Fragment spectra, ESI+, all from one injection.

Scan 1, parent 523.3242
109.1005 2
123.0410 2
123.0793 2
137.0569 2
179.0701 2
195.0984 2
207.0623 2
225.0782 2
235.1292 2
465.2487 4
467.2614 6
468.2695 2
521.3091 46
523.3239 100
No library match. No confident formula. Losses from the precursor: C4H8 to 467.2614. Observed at 6.3 min.

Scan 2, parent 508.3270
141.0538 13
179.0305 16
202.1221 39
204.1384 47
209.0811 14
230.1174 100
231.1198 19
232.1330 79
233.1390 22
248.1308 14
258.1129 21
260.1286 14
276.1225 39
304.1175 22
Ion formula probably C28H46NO7+. Observed at 6.3 min.
Annotated peaks: m/z 141.0538 C7H9O3+; m/z 202.1221 C13H16NO+; m/z 204.1384 C13H18NO+; m/z 230.1174 C14H16NO2+; m/z 232.1330 C14H18NO2+; m/z 258.1129 C15H16NO3+; m/z 260.1286 C15H18NO3+; m/z 276.1225 C15H18NO4+

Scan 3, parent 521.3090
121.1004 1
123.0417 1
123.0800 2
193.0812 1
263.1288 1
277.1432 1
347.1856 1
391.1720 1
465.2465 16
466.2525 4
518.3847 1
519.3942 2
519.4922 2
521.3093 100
Ion C27H46NaO8+, likely [M+Na]+ of C27H46O8; structure open. Observed at 6.3 min.
Annotated peaks: m/z 121.1004 C9H13+; m/z 277.1432 C16H21O4+; m/z 391.1720 C19H28NaO7+ loss of C8H18O; m/z 465.2465 C23H38NaO8+ loss of C4H8; m/z 521.3093 C27H46NaO8+ (precursor)

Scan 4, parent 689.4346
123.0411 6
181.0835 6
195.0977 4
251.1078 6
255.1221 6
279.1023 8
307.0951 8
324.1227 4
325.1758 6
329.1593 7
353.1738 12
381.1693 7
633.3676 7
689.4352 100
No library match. No confident formula. Observed at 6.3 min.

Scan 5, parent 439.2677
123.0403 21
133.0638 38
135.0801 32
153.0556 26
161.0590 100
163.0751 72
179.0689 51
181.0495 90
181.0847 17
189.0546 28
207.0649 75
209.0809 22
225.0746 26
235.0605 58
Ion C24H39O7+, likely [M+H]+ of C24H38O7; structure open. Observed at 6.4 min.
Annotated peaks: m/z 133.0638 C9H9O+; m/z 135.0801 C9H11O+; m/z 161.0590 C10H9O2+; m/z 163.0751 C10H11O2+; m/z 181.0495 C9H9O4+; m/z 189.0546 C11H9O3+; m/z 207.0649 C11H11O4+; m/z 225.0746 C11H13O5+; m/z 235.0605 C12H11O5+

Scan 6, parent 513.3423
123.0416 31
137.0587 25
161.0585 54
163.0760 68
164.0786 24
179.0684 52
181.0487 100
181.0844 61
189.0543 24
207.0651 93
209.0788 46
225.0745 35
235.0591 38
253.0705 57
Ion formula probably C28H49O8+. Observed at 6.4 min.

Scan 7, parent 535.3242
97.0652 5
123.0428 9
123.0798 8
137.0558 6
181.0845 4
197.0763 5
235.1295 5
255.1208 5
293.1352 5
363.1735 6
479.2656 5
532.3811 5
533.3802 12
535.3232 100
Ion formula probably C28H48NaO8+. Another ion of the same compound would help confirm this. Observed at 6.4 min.

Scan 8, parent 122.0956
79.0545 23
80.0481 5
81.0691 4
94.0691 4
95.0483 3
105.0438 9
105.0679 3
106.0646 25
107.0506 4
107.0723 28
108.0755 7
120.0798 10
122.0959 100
Ion C8H12N+, likely [M+H]+ of C8H11N; structure open. Observed at 6.4 min.
Structure candidates for C8H11N [M+H]+, most likely first: 2,4,6-Trimethylpyridine, Cc1cc(C)nc(C)c1, p=0.21; 3,5-Xylidine, Cc1cc(C)cc(N)c1, p=0.04; 2,3-Xylidine, Cc1cccc(N)c1C, p=0.03; 2,4-Dimethylaniline, Cc1ccc(N)c(C)c1, p=0.03; other, p=0.69
Annotated peaks: m/z 79.0545 C6H7+ loss of C2H5N; m/z 81.0691 C6H9+ loss of C2H3N; m/z 106.0646 C7H8N+ loss of CH4; m/z 107.0723 C7H9N+•; m/z 122.0959 C8H12N+ (precursor)

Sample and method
Sample origin: Aureobasidium pullulans
MS platform: impact HD
Preparation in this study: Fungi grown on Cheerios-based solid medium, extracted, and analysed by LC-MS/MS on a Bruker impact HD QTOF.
Material: fungal culture extract
Medium: Cheerios-based medium
Study: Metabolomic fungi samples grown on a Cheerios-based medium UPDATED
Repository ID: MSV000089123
